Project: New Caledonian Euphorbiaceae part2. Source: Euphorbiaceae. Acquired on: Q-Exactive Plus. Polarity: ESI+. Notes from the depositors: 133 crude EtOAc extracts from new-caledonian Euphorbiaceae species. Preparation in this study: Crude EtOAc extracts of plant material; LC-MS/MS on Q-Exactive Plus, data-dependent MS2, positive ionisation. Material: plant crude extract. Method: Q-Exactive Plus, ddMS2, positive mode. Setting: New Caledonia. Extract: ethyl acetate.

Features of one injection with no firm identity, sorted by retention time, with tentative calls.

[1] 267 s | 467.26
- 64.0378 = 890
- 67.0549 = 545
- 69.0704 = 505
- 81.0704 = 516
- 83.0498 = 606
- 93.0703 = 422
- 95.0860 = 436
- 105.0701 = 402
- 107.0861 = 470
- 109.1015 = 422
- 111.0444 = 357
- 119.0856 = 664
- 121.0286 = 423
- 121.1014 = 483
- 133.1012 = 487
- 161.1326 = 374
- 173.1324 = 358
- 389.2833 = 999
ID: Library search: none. No confident formula. Small ions: 173.1324 C13H17+, 161.1326 C12H17+, 119.0856 C9H11+, 111.0444 C6H7O2+, 109.1015 C8H13+, 107.0861 C8H11+, 105.0701 C8H9+, 95.0860 C7H11+, 93.0703 C7H9+, 83.0498 C5H7O+, 81.0704 C6H9+, 69.0704 C5H9+, 67.0549 C5H7+.

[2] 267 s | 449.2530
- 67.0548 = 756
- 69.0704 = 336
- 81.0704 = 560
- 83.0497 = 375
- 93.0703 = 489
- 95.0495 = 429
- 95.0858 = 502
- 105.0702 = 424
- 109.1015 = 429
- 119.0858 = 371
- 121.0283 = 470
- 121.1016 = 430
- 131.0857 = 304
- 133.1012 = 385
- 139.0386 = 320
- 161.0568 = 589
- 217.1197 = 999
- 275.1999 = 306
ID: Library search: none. No confident formula. Small ions: 131.0857 C10H11+, 119.0858 C9H11+, 109.1015 C8H13+, 105.0702 C8H9+, 95.0858 C7H11+, 95.0495 C6H7O+, 93.0703 C7H9+, 83.0497 C5H7O+, 81.0704 C6H9+, 69.0704 C5H9+, 67.0548 C5H7+.

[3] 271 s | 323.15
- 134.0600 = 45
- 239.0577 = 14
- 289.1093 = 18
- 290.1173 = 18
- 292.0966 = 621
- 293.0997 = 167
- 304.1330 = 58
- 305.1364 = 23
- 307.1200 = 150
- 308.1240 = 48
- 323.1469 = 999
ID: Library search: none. No confident formula.

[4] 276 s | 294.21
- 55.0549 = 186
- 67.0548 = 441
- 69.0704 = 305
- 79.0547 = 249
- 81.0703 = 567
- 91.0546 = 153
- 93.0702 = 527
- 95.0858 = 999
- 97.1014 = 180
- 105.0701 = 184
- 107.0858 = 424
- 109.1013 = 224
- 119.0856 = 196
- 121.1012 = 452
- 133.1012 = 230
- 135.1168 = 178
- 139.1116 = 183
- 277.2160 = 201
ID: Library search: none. No confident formula. Small ions: 93.0702 C7H9+, 91.0546 C7H7+, 81.0703 C6H9+, 79.0547 C6H7+, 69.0704 C5H9+, 67.0548 C5H7+, 55.0549 C4H7+. Possible markers: 91.0546 (benzyl or tropylium).

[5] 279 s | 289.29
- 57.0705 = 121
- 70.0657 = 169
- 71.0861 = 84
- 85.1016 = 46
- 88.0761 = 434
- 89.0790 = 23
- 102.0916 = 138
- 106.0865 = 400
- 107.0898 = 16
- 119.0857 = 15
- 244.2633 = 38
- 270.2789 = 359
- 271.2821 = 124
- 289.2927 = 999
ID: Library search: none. No confident formula. Small ions: 88.0761 C4H10NO+, 85.1016 C6H13+, 71.0861 C5H11+, 70.0657 C4H8N+, 57.0705 C4H9+. Possible markers: 70.0657 (proline immonium).

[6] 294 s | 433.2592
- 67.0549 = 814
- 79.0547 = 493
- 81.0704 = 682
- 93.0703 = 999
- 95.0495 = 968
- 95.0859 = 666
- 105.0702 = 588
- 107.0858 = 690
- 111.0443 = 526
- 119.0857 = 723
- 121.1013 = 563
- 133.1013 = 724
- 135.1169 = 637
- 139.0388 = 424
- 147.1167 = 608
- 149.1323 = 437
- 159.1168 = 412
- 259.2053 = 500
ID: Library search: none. No confident formula. Small ions: 159.1168 C12H15+, 149.1323 C11H17+, 119.0857 C9H11+, 111.0443 C6H7O2+, 107.0858 C8H11+, 105.0702 C8H9+, 95.0859 C7H11+, 95.0495 C6H7O+, 93.0703 C7H9+, 81.0704 C6H9+, 79.0547 C6H7+, 67.0549 C5H7+.

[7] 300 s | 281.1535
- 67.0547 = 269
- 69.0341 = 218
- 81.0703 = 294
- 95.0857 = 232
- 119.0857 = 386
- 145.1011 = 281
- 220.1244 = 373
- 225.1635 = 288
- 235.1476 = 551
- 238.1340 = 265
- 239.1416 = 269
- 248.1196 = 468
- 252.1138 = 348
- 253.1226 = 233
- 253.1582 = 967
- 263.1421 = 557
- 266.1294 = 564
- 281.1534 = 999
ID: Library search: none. No confident formula. Small ions: 145.1011 C11H13+, 119.0857 C9H11+, 95.0857 C7H11+, 81.0703 C6H9+, 69.0341 C4H5O+, 67.0547 C5H7+.

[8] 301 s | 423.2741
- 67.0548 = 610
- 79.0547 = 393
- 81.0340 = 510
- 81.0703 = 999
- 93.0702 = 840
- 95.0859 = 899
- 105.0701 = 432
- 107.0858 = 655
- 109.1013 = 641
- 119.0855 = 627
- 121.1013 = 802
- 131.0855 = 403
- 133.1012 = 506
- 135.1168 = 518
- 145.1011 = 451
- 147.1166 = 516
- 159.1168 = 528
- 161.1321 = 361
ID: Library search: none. No confident formula. Small ions: 161.1321 C12H17+, 159.1168 C12H15+, 145.1011 C11H13+, 131.0855 C10H11+, 119.0855 C9H11+, 109.1013 C8H13+, 107.0858 C8H11+, 105.0701 C8H9+, 95.0859 C7H11+, 93.0702 C7H9+, 81.0703 C6H9+, 81.0340 C5H5O+, 79.0547 C6H7+, 67.0548 C5H7+.

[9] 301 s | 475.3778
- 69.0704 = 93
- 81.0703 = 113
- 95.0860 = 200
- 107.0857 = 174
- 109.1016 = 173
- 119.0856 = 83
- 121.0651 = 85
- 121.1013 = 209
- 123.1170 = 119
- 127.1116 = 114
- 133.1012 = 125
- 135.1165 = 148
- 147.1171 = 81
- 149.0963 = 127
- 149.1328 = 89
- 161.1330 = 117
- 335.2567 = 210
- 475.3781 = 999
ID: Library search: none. No confident formula. Small ions: 161.1330 C12H17+, 149.1328 C11H17+, 149.0963 C10H13O+, 123.1170 C9H15+, 121.0651 C8H9O+, 119.0856 C9H11+, 109.1016 C8H13+, 107.0857 C8H11+, 95.0860 C7H11+, 81.0703 C6H9+, 69.0704 C5H9+.

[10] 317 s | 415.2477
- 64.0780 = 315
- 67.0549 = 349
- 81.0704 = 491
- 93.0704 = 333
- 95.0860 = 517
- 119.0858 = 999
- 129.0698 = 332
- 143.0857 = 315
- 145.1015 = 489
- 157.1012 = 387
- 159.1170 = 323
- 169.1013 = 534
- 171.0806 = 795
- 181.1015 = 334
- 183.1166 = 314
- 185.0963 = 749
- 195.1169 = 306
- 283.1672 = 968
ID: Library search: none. No confident formula. Small ions: 169.1013 C13H13+, 159.1170 C12H15+, 157.1012 C12H13+, 145.1015 C11H13+, 143.0857 C11H11+, 129.0698 C10H9+, 119.0858 C9H11+, 95.0860 C7H11+, 93.0704 C7H9+, 81.0704 C6H9+, 67.0549 C5H7+.

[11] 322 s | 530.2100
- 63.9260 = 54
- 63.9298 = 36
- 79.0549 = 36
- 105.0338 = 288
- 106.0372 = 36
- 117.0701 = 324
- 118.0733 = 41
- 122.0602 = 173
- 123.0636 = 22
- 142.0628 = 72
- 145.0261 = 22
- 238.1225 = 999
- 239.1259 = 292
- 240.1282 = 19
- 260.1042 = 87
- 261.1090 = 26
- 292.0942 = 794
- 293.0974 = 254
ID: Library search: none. No confident formula. Small ions: 122.0602 C7H8NO+, 117.0701 C9H9+.

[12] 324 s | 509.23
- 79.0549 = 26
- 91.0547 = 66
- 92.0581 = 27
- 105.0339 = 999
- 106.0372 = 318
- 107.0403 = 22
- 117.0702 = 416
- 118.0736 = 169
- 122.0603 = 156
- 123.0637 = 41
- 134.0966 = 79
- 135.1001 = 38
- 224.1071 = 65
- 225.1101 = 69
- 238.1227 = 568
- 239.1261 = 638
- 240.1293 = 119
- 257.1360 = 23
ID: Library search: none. No confident formula. Small ions: 134.0966 C9H12N+, 122.0603 C7H8NO+, 117.0702 C9H9+, 91.0547 C7H7+.

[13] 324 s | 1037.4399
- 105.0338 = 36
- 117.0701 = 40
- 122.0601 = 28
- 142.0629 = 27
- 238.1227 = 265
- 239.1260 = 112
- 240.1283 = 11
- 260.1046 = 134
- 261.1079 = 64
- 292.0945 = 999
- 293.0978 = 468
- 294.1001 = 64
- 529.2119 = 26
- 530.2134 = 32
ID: Tentative composition C64H60N4NaO8+. What was isolated is the M+2 isotope of that ion.

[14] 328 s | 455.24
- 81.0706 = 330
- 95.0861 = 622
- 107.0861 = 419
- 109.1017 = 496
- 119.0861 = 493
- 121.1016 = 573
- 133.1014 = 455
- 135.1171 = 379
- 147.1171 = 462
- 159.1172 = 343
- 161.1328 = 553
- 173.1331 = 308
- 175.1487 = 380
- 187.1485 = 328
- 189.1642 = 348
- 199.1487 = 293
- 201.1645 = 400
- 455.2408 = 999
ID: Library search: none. No confident formula. Small ions: 173.1331 C13H17+, 161.1328 C12H17+, 159.1172 C12H15+, 119.0861 C9H11+, 109.1017 C8H13+, 107.0861 C8H11+, 95.0861 C7H11+, 81.0706 C6H9+.

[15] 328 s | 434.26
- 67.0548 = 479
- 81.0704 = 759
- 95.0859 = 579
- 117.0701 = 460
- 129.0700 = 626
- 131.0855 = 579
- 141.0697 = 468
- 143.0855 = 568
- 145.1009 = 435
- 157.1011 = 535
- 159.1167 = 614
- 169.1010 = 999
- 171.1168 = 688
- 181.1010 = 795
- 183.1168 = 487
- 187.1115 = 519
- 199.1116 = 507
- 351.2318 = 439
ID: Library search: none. No confident formula. Small ions: 171.1168 C13H15+, 169.1010 C13H13+, 159.1167 C12H15+, 157.1011 C12H13+, 145.1009 C11H13+, 143.0855 C11H11+, 141.0697 C11H9+, 131.0855 C10H11+, 129.0700 C10H9+, 117.0701 C9H9+, 95.0859 C7H11+, 81.0704 C6H9+, 67.0548 C5H7+.

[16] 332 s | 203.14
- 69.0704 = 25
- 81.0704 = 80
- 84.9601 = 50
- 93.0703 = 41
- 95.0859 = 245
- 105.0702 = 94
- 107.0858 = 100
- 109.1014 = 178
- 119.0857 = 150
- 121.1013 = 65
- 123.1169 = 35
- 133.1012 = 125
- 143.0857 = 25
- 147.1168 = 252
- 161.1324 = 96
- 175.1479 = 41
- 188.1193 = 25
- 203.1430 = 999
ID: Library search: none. No confident formula. Small ions: 161.1324 C12H17+, 143.0857 C11H11+, 123.1169 C9H15+, 109.1014 C8H13+, 107.0858 C8H11+, 95.0859 C7H11+, 93.0703 C7H9+, 81.0704 C6H9+, 69.0704 C5H9+.

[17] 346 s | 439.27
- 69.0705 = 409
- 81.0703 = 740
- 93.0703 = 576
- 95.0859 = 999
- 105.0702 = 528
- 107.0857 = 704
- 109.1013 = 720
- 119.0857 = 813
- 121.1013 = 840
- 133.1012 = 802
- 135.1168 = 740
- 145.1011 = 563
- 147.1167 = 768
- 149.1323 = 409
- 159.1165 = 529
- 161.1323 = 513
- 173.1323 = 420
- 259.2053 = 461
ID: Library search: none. No confident formula. Small ions: 173.1323 C13H17+, 161.1323 C12H17+, 159.1165 C12H15+, 149.1323 C11H17+, 145.1011 C11H13+, 119.0857 C9H11+, 109.1013 C8H13+, 107.0857 C8H11+, 105.0702 C8H9+, 95.0859 C7H11+, 93.0703 C7H9+, 81.0703 C6H9+, 69.0705 C5H9+.

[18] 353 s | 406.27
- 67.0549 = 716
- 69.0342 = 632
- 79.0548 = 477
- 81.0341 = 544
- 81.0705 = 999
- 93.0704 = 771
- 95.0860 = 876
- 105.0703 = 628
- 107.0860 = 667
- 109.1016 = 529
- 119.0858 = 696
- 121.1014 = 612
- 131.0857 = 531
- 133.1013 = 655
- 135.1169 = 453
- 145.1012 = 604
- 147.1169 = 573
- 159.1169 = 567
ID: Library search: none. No confident formula. Small ions: 159.1169 C12H15+, 145.1012 C11H13+, 131.0857 C10H11+, 119.0858 C9H11+, 109.1016 C8H13+, 107.0860 C8H11+, 105.0703 C8H9+, 95.0860 C7H11+, 93.0704 C7H9+, 81.0705 C6H9+, 81.0341 C5H5O+, 79.0548 C6H7+, 69.0342 C4H5O+, 67.0549 C5H7+.

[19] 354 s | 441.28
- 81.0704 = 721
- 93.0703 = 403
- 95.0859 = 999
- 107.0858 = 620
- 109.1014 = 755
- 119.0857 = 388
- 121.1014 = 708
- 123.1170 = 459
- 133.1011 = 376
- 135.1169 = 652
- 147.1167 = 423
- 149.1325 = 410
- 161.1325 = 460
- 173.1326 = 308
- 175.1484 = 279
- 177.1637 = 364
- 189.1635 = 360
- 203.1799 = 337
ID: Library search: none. No confident formula. Small ions: 173.1326 C13H17+, 161.1325 C12H17+, 149.1325 C11H17+, 123.1170 C9H15+, 119.0857 C9H11+, 109.1014 C8H13+, 107.0858 C8H11+, 95.0859 C7H11+, 93.0703 C7H9+, 81.0704 C6H9+.

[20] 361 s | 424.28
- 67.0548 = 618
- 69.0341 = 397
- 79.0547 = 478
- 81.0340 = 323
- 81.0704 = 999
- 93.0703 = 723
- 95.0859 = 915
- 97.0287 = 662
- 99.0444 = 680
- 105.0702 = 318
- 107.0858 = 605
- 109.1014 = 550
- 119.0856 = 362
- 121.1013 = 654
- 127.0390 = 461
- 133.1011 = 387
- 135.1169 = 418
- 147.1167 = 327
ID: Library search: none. No confident formula. Small ions: 127.0390 C6H7O3+, 119.0856 C9H11+, 109.1014 C8H13+, 107.0858 C8H11+, 105.0702 C8H9+, 99.0444 C5H7O2+, 97.0287 C5H5O2+, 95.0859 C7H11+, 93.0703 C7H9+, 81.0704 C6H9+, 81.0340 C5H5O+, 79.0547 C6H7+, 69.0341 C4H5O+, 67.0548 C5H7+.

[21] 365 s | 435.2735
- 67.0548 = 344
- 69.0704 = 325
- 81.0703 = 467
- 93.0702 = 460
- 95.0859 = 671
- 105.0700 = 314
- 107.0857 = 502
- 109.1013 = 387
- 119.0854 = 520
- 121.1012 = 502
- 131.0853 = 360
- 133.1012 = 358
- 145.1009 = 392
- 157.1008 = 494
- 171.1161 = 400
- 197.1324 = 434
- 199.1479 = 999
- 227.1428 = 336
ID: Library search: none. No confident formula. Small ions: 145.1009 C11H13+, 131.0853 C10H11+, 119.0854 C9H11+, 109.1013 C8H13+, 107.0857 C8H11+, 105.0700 C8H9+, 95.0859 C7H11+, 93.0702 C7H9+, 81.0703 C6H9+, 69.0704 C5H9+, 67.0548 C5H7+.

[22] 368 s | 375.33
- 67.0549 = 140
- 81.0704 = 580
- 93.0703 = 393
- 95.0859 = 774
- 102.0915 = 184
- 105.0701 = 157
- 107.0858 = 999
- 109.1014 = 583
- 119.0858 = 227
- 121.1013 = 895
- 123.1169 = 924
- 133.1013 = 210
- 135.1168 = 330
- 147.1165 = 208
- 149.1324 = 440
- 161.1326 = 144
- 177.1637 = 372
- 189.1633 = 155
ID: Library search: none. No confident formula. Small ions: 161.1326 C12H17+, 149.1324 C11H17+, 123.1169 C9H15+, 119.0858 C9H11+, 109.1014 C8H13+, 107.0858 C8H11+, 105.0701 C8H9+, 102.0915 C5H12NO+, 95.0859 C7H11+, 93.0703 C7H9+, 81.0704 C6H9+, 67.0549 C5H7+.

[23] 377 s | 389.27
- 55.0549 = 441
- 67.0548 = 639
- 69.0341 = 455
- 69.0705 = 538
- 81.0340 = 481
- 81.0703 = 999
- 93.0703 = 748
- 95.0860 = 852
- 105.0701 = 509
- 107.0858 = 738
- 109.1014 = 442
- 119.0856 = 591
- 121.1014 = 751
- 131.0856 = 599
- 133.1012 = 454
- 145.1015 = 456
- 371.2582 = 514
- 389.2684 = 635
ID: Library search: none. No confident formula. Small ions: 145.1015 C11H13+, 131.0856 C10H11+, 119.0856 C9H11+, 109.1014 C8H13+, 107.0858 C8H11+, 105.0701 C8H9+, 95.0860 C7H11+, 93.0703 C7H9+, 81.0703 C6H9+, 81.0340 C5H5O+, 69.0705 C5H9+, 69.0341 C4H5O+, 67.0548 C5H7+, 55.0549 C4H7+.

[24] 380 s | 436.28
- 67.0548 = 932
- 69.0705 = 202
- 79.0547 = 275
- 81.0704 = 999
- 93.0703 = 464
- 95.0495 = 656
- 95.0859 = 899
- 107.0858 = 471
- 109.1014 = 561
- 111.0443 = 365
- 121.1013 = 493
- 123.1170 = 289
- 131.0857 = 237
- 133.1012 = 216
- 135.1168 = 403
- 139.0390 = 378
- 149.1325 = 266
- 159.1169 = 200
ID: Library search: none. No confident formula. Small ions: 159.1169 C12H15+, 149.1325 C11H17+, 139.0390 C7H7O3+, 131.0857 C10H11+, 123.1170 C9H15+, 111.0443 C6H7O2+, 109.1014 C8H13+, 107.0858 C8H11+, 95.0859 C7H11+, 95.0495 C6H7O+, 93.0703 C7H9+, 81.0704 C6H9+, 79.0547 C6H7+, 69.0705 C5H9+, 67.0548 C5H7+.

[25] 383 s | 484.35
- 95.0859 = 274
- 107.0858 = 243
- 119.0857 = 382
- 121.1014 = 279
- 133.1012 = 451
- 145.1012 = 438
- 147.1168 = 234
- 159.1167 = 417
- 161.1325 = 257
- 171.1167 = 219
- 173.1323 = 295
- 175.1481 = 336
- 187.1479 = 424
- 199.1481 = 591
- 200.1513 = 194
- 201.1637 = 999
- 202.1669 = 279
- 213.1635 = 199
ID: Ion formula C31H47O4+; adduct and structure open. What was isolated is the M+1 isotope of that ion.
